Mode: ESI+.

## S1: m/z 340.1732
340.172 ... 100 = C17H26NO6+ precursor
280.152 ... 79 = C15H22NO4+ (C2H4O2 lost)
166.085 ... 25 = C9H12NO2+ (C8H14O4 lost)
322.126 ... 24
202.121 ... 23 = C13H16NO+ (C4H10O5 lost)
262.141 ... 22 = C15H20NO3+ (C2H6O3 lost)
308.110 ... 19
322.161 ... 17
322.197 ... 14
262.105 ... 13 = C14H16NO4+ (C3H10O2 lost)
206.115 ... 11 = C12H16NO2+ (C5H10O4 lost)
248.125 ... 10 = C14H18NO3+ (C3H8O3 lost)
280.115 ... 10 = C14H18NO5+ (C3H8O lost)
294.130 ... 9 = C15H20NO5+ (C2H6O lost)
220.131 ... 9 = C13H18NO2+ (C4H8O4 lost)
323.145 ... 9
234.109 ... 7
290.136 ... 7 = C16H20NO4+ (CH6O2 lost)
Call: Ion C17H26NO6+, likely [M+H]+ of C17H25NO6; structure open. Estimated probability 0.85. Observed at 217 s.

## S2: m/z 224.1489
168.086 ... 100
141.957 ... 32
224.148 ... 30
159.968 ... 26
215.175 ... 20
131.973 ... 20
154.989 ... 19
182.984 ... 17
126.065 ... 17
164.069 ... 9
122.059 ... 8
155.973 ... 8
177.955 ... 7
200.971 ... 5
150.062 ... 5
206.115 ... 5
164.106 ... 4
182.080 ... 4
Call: Ion C10H18N5O+, likely [M+H]+ of C10H17N5O; structure open. Observed at 221 s.

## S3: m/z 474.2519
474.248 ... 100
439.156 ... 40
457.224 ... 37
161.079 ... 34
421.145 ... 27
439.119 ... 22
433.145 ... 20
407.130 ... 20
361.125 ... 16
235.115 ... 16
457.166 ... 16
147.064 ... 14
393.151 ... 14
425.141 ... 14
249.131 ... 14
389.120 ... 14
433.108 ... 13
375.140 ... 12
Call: Mass differences fit NH3 to 457.224. By mass alone: 161.079 C7H13O4+, 147.064 C6H11O4+. Observed at 229 s.

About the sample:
Listed for the study as a whole: Synechococcus, environmental samples
Acquired on: Orbitrap Fusion
Preparation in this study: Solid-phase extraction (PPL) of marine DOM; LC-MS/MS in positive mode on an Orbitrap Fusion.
Material: algal extract diluted in marine DOM
Method: positive mode MS2, Orbitrap Fusion
Project: DOM Interlab-LCMS 2021 - lab20
